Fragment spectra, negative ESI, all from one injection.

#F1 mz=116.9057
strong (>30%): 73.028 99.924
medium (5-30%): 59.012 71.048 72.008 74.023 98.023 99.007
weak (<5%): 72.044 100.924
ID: Unknown. The spectrum may be mixed. RT = 5.0 min Energy setting: 30.

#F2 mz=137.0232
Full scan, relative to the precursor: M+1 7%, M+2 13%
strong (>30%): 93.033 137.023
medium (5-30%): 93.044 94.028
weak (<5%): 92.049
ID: Neutral losses: CO2 to 93.033. Ranked ion formulas (unconfirmed): C7H5O3- 0.93. The first would be C7H6O3 as [M-H]-. RT = 5.0 min Energy setting: 30.

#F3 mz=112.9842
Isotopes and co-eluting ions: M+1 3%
strong (>30%): 68.994 [CF3-]
medium (5-30%): 69.033 85.028 112.984 [precursor]
ID: [M-H]- of C2HF3O2, probably Trifluoroacetic acid, O=C(O)C(F)(F)F. Class: Carboxylic acids and derivatives. Confidence 0.82. RT = 5.0 min Energy setting: 30.
Structure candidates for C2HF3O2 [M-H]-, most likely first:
Trifluoroacetic acid, O=C(O)C(F)(F)F 0.82
none of these 0.18

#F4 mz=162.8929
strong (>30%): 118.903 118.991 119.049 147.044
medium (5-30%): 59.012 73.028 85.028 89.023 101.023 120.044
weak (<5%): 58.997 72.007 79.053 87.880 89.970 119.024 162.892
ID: Best ion formula, uncertain: C2Cl3O2-. The selected precursor is its M+2 isotope peak. The spectrum may be mixed. RT = 5.0 min Energy setting: 30.

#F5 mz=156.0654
strong (>30%): 113.059 [C6H9O2-] 114.054 [C5H8NO2-] 156.066 [precursor]
medium (5-30%): 60.992 [CHO3-] 64.887 74.023 [C2H4NO2-] 110.059 [C6H8NO-] 111.018 112.039 [C5H6NO2-] 112.075 [C6H10NO-] 118.908 128.033 [C5H6NO3-]
ID: Best ion formula, uncertain: C7H10NO3-. A better scan would help confirm this. Confidence 0.76. RT = 4.9 min Energy setting: 30.

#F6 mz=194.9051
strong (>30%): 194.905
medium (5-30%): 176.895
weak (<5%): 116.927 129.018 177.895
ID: Likely inorganic or metal-containing ion. Confidence 0.80. RT = 4.9 min Energy setting: 30.

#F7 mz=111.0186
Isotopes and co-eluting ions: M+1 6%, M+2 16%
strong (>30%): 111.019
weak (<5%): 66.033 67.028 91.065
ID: Best ion formula, uncertain: C4H3N2O2-. A better scan would help confirm this. RT = 4.9 min Energy setting: 30.

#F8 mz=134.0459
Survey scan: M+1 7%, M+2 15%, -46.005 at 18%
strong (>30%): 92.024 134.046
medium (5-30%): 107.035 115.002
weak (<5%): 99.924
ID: No annotation. RT = 4.9 min Energy setting: 30.

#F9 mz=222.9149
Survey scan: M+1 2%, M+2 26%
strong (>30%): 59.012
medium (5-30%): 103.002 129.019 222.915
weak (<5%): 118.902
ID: Ranked ion formulas (unconfirmed): C6H5BrClO2- 0.55. The first would be C6H6BrClO2 as [M-H]-. RT = 5.0 min Energy setting: 30.

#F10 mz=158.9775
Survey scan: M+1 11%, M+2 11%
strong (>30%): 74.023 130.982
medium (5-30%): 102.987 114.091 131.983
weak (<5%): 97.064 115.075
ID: Reads as magnesium adduct ion (MgC3H3O6-). A better scan would help confirm this. Confidence 0.84. RT = 5.1 min Energy setting: 30.

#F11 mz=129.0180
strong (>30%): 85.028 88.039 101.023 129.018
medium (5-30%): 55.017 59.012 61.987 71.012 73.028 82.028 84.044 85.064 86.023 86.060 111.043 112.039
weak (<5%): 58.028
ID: The ion is C5H5O4-. A better scan would help confirm this. The spectrum may be mixed. RT = 4.9 min Energy setting: 30.

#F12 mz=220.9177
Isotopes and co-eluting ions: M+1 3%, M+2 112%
strong (>30%): 59.012 [C2H3O2-]
medium (5-30%): 103.002 [C3H3O4-] 116.906 121.029 220.918 [precursor]
weak (<5%): 92.050 93.979 134.036 176.809
ID: Best ion formula, uncertain: C4H4Cl3O4-. Confidence 0.50. RT = 5.0 min Energy setting: 30.
Structure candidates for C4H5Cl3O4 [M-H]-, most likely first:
4,4,4-trichloro-2,3-dihydroxybutanoic acid, O=C(O)C(O)C(O)C(Cl)(Cl)Cl 0.45
none of these 0.55

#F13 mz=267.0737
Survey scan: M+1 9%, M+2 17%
strong (>30%): 135.030 [C5H3N4O-] 267.073 [precursor]
ID: Best ion formula, uncertain: C10H11N4O5-. Confidence 0.51. RT = 5.0 min Energy setting: 30.
Structure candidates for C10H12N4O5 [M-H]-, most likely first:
Inosine, O=c1nc[nH]c2c1ncn2C1OC(CO)C(O)C1O 0.34
none of these 0.66

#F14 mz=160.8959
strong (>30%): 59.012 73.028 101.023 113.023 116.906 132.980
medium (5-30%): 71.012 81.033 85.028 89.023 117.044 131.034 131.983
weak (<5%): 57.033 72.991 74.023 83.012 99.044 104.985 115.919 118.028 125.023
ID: The ion is C2Cl3O2-. Some main peaks are unassigned, so the spectrum may be mixed. The spectrum may be mixed. RT = 5.0 min Energy setting: 30.

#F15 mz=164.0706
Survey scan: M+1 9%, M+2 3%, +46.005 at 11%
strong (>30%): 75.007 121.028 [C7H5O2-] 147.029 147.044 [C9H7O2-] 164.071 [precursor]
medium (5-30%): 59.012 [C2H3O2-] 72.007 [C2H2NO2-] 85.028 [C4H5O2-] 89.023 111.007 119.049 [C8H7O-] 120.044 [C7H6NO-] 121.064 [C8H9O-] 129.018 136.931
weak (<5%): 71.012 [C3H3O2-] 72.992 93.033 101.023 118.992 148.047
ID: The ion is C9H10NO2-. Class: Carboxylic acids and derivatives. Confidence 1.00. RT = 5.0 min Energy setting: 30.

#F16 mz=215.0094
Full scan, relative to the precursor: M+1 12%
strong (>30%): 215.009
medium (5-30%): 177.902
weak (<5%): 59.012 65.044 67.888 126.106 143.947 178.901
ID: Likely inorganic or metal-containing ion. Confidence 0.80. RT = 5.0 min Energy setting: 30.

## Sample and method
Organism or sample type: Mus musculus
MS platform: Thermo Q Exactive Orbitrap
Preparation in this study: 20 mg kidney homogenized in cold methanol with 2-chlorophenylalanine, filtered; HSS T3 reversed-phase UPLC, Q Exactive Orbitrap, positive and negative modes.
Time: day 21 after surgery
Treatment: unilateral ischemia-reperfusion (UIR)
Strain: C57BL/6
Method: negative mode
Material: kidney
Study: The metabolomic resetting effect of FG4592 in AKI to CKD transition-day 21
